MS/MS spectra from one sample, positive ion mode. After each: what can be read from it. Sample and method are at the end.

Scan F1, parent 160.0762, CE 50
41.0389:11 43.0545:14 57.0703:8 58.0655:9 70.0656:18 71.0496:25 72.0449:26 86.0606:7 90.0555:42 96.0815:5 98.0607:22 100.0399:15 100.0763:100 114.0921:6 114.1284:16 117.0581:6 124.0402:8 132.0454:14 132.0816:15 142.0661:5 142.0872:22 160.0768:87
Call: The ion is C10H10NO+. This scan alone may not settle the call.

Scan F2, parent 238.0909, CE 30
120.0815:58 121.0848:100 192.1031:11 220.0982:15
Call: Ion formula probably C11H13N2O4+. The selected precursor is its M+1 isotope peak.

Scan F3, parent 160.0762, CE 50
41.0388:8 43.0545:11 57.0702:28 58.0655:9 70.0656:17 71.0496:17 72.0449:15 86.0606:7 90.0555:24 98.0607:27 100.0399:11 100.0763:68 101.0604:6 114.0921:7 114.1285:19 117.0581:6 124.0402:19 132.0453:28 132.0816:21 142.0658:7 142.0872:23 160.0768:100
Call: The ion is C10H10NO+. This scan alone may not settle the call.

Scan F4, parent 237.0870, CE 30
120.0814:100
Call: C11H13N2O4+; most likely C11H12N2O4 as [M+H]+. No structure assigned. This scan alone may not settle the call.

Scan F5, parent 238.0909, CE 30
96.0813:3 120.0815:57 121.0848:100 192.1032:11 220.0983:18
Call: Ion formula probably C11H13N2O4+. The selected precursor is its M+1 isotope peak.

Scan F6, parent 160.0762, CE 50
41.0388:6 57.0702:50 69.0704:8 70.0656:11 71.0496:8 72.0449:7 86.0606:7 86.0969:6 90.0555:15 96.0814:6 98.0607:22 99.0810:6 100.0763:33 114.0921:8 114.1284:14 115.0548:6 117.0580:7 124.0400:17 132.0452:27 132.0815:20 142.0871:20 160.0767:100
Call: The ion is C10H10NO+. This scan alone may not settle the call.

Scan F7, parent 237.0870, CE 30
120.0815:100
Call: C11H13N2O4+; most likely C11H12N2O4 as [M+H]+. No structure assigned. This scan alone may not settle the call.

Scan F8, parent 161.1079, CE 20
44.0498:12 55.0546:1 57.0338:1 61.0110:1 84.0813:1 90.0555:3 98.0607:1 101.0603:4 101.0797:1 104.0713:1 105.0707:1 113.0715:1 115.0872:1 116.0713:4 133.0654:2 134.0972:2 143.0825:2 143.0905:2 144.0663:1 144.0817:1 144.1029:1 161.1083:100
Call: Ion formula probably C10H13N2+. This scan alone may not settle the call.

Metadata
Mass spectrometer: Thermo Orbitrap Exploris 480
Material: feces
Clinical group: healthy control
Extract: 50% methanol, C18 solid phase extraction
Run details: condition: Control; chromatography: Reversed phase; CORTECS UPLC T3 (50 x 2.1mm, 1.6um); sample source: Fecal sample
Data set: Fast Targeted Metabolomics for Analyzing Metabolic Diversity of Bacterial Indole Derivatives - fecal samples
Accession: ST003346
